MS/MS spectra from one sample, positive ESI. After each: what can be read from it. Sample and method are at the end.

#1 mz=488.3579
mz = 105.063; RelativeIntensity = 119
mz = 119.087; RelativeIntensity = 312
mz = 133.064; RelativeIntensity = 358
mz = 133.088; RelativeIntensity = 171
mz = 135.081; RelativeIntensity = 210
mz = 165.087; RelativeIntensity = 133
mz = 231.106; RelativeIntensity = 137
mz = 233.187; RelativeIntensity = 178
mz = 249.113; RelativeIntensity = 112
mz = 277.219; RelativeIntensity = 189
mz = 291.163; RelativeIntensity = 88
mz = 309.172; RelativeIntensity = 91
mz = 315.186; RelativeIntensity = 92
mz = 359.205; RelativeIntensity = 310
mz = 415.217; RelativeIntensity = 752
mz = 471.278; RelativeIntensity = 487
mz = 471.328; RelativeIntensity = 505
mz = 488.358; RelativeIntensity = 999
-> Tentative composition C26H50NO7+. This scan alone may not settle the call. It comes off at 75 s.

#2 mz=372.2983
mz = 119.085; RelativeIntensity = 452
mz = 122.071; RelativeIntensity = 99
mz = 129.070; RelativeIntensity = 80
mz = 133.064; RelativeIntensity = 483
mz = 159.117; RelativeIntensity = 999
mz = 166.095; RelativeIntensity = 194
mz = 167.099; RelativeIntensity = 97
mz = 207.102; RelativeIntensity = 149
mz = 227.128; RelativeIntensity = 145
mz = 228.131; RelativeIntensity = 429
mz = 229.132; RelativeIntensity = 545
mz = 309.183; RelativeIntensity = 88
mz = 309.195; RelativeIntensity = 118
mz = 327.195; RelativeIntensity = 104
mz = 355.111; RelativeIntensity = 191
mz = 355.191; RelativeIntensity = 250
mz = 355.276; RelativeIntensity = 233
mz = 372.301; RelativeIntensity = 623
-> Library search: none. No confident formula. Small ions: 159.117 C12H15+, 129.070 C10H9+, 119.085 C9H11+. It comes off at 99 s.

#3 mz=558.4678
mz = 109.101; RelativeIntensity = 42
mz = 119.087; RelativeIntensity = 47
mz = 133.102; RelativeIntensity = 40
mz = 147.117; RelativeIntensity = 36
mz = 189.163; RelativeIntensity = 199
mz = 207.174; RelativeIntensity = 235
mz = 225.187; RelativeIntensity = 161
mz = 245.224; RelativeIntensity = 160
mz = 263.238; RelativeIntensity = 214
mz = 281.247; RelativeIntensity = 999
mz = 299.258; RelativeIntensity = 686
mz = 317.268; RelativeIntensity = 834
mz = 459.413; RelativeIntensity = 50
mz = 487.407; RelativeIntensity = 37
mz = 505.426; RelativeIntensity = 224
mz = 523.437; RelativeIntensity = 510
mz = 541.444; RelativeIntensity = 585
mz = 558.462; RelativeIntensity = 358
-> Tentative composition C32H64NO6+. It comes off at 106 s.
Assigned peaks: 109.101 C8H13+; 119.087 C9H11+; 189.163 C14H21+; 207.174 C14H23O+; 225.187 C14H25O2+; 263.238 C18H31O+; 281.247 C18H33O2+; 299.258 C18H35O3+; 317.268 C18H37O4+; 505.426 C32H57O4+ loss of 2 H2O + NH3; 523.437 C32H59O5+ loss of H2O + NH3; 541.444 C32H61O6+ loss of NH3

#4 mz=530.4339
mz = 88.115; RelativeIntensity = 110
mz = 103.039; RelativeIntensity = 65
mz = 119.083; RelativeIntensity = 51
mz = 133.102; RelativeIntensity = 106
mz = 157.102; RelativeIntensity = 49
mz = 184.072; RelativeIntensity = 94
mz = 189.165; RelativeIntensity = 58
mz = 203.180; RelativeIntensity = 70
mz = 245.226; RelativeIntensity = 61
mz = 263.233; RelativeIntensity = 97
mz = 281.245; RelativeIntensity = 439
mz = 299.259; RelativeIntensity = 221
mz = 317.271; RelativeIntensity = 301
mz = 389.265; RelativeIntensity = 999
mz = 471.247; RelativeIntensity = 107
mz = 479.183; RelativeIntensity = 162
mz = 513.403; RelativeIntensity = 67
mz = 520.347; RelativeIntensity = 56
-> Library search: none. No confident formula. Small ions: 133.102 C10H13+, 103.039 C4H7O3+. It comes off at 81 s.

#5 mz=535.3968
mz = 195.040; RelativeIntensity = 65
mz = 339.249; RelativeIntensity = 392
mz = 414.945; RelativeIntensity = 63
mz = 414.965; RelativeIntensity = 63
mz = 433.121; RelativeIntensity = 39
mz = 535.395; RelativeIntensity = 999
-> Likely formula C30H56O6 ([M+Na]+, ion C30H56NaO6+). Another ion of the same compound would help confirm this. It comes off at 77 s.
Assigned peaks: 339.249 C18H36NaO4+; 535.395 C30H56NaO6+ (precursor)

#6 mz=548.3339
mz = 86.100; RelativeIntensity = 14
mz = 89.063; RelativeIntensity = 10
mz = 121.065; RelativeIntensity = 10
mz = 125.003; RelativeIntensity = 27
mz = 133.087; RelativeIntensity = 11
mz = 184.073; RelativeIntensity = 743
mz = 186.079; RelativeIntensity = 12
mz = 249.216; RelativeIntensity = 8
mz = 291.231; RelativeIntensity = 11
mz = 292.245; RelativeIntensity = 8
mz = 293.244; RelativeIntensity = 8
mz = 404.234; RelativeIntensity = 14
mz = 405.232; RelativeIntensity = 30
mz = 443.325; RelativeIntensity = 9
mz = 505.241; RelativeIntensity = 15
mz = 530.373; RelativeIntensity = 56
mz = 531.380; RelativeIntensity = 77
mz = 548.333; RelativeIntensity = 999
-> Tentative composition C27H51NO8P+. It comes off at 82 s.
Assigned peaks: 184.073 C5H15NO4P+; 548.333 C27H51NO8P+ (precursor)

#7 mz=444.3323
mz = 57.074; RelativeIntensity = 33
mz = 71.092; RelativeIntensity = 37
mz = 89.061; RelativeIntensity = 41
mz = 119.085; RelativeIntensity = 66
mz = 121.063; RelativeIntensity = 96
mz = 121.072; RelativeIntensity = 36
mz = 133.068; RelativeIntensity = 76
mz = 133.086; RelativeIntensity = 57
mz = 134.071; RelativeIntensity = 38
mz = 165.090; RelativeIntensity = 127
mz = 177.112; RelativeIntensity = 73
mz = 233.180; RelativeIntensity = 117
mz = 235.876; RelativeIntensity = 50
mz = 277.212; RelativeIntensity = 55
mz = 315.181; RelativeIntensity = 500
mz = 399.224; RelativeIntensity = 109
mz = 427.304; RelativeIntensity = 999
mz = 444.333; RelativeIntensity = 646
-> [M+NH4]+ of C24H42O6; best candidate, uncertain: CC(C)(C)CC(C)(C)c1ccc(OCCOCCOCCOCCOCCO)cc1. This scan alone may not settle the call. It comes off at 76 s.
Assigned peaks: 119.085 C9H11+; 315.181 C16H27O6+; 427.304 C24H43O6+ loss of NH3; 444.333 C24H46NO6+ (precursor)
Chance of each structure for C24H42O6 [M+NH4]+: 70% CC(C)(C)CC(C)(C)c1ccc(OCCOCCOCCOCCOCCO)cc1; 3% CCCCCC(C)(C)c1ccc(OCCOCCOCCOCCOCCO)cc1; 27% not listed

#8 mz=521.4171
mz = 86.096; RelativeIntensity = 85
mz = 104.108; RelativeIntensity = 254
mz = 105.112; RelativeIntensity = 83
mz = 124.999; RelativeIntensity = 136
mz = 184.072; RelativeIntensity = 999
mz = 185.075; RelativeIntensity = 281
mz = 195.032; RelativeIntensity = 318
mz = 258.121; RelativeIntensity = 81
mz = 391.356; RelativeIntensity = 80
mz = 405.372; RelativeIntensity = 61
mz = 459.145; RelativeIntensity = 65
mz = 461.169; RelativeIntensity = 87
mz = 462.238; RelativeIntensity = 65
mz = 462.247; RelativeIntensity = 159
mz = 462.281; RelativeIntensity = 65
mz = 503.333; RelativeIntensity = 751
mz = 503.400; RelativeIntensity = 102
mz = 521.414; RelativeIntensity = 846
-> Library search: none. No confident formula. Small ions: 104.108 C5H14NO+, 86.096 C5H12N+. Commonly read as 104.108 (choline), though other structures fit. It comes off at 93 s.

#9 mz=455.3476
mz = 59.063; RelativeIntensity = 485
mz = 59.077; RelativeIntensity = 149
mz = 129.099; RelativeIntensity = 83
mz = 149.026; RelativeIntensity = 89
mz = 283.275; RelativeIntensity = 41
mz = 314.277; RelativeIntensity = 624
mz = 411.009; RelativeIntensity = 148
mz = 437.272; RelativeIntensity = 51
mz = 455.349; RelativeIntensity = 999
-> Ion formula C25H47N2O5+; adduct and structure open. Another ion of the same compound would help confirm this. It comes off at 97 s.

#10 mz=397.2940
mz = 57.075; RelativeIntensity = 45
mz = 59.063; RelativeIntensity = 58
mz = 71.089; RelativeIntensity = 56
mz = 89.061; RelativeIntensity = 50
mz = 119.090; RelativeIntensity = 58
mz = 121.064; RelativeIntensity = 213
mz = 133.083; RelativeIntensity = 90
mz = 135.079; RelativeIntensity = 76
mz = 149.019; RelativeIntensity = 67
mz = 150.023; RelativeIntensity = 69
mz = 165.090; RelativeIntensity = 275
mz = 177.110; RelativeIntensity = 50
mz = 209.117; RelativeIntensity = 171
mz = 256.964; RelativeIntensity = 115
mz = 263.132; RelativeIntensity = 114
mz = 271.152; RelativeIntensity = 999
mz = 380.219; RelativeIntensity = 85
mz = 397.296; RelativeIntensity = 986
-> Ion formula C23H41O5+; adduct and structure open. Another ion of the same compound would help confirm this. It comes off at 94 s.

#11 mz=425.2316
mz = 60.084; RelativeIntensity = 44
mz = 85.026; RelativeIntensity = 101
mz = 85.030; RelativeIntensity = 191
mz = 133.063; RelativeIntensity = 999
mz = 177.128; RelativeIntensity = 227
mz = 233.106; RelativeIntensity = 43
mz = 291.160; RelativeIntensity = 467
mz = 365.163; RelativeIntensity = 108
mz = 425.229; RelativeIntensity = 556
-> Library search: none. Candidate ion formulas, none certain: C27H29N4O+ 0.23. It comes off at 76 s.

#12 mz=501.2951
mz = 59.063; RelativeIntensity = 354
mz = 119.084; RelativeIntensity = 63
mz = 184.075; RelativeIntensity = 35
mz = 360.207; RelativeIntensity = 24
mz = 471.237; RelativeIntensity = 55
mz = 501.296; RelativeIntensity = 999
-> Tentative composition C26H46O7P+. Another ion of the same compound would help confirm this. It comes off at 77 s.

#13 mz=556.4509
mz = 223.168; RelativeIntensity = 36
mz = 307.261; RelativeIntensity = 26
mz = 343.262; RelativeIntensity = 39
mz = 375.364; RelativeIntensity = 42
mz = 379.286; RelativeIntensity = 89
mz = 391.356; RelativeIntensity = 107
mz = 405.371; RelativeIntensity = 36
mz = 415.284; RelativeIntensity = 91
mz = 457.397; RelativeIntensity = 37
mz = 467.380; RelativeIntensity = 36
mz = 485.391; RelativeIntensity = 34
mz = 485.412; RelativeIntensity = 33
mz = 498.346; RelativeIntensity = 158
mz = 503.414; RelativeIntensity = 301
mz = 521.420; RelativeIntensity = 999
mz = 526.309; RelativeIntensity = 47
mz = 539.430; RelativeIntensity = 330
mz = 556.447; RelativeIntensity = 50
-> Tentative composition C32H62NO6+. It comes off at 93 s.
Assigned peaks: 375.364 C26H47O+; 391.356 C26H47O2+; 521.420 C32H57O5+ loss of H2O + NH3; 539.430 C32H59O6+ loss of NH3
Chance of each structure for C32H58O6 [M+NH4]+: 34% 13,20-dioxodotriacontanedioic acid, O=C(O)CCCCCCCCCCCC(=O)CCCCCCC(=O)CCCCCCCCCCCC(=O)O; 66% not listed

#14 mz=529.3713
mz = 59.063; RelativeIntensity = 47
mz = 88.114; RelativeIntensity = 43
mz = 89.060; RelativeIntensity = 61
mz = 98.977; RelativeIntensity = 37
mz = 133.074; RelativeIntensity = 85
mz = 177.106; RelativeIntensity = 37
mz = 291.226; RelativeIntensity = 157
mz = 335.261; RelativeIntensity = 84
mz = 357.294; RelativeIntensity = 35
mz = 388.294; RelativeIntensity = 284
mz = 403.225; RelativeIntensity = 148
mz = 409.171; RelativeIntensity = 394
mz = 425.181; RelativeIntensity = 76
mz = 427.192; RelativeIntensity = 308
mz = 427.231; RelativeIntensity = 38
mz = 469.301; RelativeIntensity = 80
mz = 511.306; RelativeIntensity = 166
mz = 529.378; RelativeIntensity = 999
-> Tentative composition C29H53O8+. Another ion of the same compound would help confirm this. It comes off at 87 s.

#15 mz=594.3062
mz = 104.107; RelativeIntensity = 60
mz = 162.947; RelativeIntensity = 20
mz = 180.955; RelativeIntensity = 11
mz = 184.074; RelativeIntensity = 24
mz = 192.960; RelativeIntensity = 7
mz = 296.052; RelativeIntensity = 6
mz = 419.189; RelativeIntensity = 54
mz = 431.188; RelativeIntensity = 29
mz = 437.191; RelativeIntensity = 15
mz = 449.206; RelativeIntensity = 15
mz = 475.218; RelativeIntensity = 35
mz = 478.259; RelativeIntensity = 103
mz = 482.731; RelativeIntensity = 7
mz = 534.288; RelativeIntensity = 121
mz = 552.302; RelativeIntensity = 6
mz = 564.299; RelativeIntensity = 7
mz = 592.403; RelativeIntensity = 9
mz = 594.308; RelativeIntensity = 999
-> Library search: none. No confident formula. Mass differences fit C2H4O2 to 534.288. Small ions: 104.107 C5H14NO+. Commonly read as 104.107 (choline), though other structures fit. It comes off at 98 s.

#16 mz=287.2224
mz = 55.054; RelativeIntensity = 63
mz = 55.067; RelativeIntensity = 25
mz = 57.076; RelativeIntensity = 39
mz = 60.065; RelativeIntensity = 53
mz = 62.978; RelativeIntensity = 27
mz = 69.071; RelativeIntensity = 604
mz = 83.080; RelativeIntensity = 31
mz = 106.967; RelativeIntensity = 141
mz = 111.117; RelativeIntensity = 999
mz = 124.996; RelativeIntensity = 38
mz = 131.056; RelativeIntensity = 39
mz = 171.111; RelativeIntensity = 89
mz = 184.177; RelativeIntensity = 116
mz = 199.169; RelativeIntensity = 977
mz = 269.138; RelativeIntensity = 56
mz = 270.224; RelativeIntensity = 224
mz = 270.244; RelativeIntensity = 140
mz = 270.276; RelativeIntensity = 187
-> Likely 2,2,4-Trimethyl-1,3-pentadienol diisobutyrate, CC(C)C(=O)OCC(C)(C)C(OC(=O)C(C)C)C(C)C (C16H30O4, [M+H]+). This scan alone may not settle the call. It comes off at 102 s.
Assigned peaks: 55.054 C4H7+; 111.117 C8H15+; 199.169 C12H23O2+ loss of C4H8O2
Chance of each structure for C16H30O4 [M+H]+: 84% 2,2,4-Trimethyl-1,3-pentadienol diisobutyrate, CC(C)C(=O)OCC(C)(C)C(OC(=O)C(C)C)C(C)C; 16% not listed

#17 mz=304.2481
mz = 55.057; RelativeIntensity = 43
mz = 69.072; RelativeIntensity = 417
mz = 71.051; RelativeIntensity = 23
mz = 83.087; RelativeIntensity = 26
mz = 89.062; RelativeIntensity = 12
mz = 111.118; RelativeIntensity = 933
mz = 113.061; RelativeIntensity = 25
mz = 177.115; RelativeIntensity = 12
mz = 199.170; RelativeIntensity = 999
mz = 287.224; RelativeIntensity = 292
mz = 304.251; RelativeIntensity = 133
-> Ion formula C16H34NO4+; adduct and structure open. Another ion of the same compound would help confirm this. It comes off at 99 s.

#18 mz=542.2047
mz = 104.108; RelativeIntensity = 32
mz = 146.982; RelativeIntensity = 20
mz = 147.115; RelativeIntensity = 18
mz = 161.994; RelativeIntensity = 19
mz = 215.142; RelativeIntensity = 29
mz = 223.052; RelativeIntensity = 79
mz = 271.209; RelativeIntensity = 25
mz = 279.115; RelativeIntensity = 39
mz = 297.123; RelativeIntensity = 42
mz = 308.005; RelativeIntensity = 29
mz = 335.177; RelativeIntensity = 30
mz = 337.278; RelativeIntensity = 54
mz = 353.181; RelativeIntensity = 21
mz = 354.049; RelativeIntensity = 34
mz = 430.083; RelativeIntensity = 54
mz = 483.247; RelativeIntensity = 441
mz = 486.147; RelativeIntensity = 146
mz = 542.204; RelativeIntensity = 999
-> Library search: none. No confident formula. Mass differences fit C4H8 to 486.147. Small ions: 104.108 C5H14NO+. It comes off at 87 s.

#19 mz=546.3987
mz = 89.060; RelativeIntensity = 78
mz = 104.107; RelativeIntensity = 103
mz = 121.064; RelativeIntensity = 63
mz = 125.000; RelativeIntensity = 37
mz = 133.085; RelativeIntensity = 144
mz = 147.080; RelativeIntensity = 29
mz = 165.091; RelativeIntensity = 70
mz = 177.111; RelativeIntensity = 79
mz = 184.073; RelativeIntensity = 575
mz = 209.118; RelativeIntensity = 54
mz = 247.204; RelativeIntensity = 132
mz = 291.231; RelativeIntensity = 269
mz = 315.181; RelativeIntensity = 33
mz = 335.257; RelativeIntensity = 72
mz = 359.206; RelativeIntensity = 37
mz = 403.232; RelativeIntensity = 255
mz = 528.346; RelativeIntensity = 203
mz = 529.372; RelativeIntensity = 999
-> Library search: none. No confident formula. Mass differences fit NH3 to 529.372. Small ions: 104.107 C5H14NO+, 89.060 C4H9O2+. It comes off at 93 s.

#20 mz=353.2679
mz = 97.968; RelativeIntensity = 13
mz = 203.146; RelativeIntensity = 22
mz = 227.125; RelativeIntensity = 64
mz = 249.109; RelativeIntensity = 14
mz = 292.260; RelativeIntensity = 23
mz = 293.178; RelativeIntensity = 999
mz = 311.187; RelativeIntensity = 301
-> Ion formula C21H37O4+; adduct and structure open. Another ion of the same compound would help confirm this. Much of the strong signal is not assigned to this ion. It comes off at 96 s.

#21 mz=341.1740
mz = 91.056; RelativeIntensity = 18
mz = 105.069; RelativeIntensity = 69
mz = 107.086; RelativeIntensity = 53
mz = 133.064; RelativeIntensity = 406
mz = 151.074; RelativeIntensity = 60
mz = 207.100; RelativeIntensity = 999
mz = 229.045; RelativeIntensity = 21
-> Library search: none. No confident formula. Small ions: 107.086 C8H11+, 105.069 C8H9+. It comes off at 76 s.

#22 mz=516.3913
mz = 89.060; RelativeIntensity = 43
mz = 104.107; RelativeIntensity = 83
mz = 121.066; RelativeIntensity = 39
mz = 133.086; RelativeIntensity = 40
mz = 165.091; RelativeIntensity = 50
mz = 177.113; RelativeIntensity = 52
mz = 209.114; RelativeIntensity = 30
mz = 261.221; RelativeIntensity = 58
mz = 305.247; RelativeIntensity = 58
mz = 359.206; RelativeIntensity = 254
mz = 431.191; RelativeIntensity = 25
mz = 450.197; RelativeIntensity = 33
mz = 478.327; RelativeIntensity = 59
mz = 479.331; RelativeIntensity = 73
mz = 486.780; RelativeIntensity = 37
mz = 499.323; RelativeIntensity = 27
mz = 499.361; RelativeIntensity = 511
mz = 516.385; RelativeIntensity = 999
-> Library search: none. Candidate ion formulas, none certain: C28H54NO7+ 0.27. Small ions: 121.066 C8H9O+, 104.107 C5H14NO+, 89.060 C4H9O2+. Commonly read as 104.107 (choline), though other structures fit. It comes off at 99 s.

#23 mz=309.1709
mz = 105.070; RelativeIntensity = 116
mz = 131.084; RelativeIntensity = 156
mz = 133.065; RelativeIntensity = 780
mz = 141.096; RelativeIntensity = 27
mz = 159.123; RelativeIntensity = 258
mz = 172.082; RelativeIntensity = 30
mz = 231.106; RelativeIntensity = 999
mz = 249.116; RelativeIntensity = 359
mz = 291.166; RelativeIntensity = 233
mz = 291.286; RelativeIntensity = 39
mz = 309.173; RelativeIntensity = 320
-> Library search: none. Candidate ion formulas, none certain: C18H21N4O+ 0.36. Small ions: 159.123 C6H15N4O+, 105.070 C8H9+. It comes off at 76 s.

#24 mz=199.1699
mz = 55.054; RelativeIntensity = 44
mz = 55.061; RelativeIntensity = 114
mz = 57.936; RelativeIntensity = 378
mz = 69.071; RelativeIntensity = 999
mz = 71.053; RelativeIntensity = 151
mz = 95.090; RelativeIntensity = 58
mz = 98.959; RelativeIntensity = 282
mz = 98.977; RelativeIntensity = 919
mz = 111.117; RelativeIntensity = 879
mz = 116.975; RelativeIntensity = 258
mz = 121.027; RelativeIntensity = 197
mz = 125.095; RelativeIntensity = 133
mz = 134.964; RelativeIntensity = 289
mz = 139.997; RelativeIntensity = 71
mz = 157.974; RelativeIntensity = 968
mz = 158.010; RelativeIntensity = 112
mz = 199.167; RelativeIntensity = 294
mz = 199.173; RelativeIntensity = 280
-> Tentative composition C12H23O2+. The call may need more than this one scan. Much of the strong signal is not assigned to this ion. It comes off at 102 s.

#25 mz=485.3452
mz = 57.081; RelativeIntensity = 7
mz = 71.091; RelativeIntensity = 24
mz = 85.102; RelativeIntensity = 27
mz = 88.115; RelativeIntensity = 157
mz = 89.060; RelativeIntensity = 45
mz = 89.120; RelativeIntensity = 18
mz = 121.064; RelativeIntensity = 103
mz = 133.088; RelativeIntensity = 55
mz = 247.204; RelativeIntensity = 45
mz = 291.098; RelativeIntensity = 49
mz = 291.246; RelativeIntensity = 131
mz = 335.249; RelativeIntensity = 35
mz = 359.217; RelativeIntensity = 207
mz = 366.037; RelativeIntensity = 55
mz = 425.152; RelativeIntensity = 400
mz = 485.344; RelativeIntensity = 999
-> Ion formula C27H49O7+; adduct and structure open. This scan alone may not settle the call. It comes off at 92 s.

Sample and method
Organism: Homo sapiens
Study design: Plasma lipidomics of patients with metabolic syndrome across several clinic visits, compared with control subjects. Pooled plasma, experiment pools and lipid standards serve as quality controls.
Clinical group: metabolic syndrome
Time: visit 4
Material: plasma
Title: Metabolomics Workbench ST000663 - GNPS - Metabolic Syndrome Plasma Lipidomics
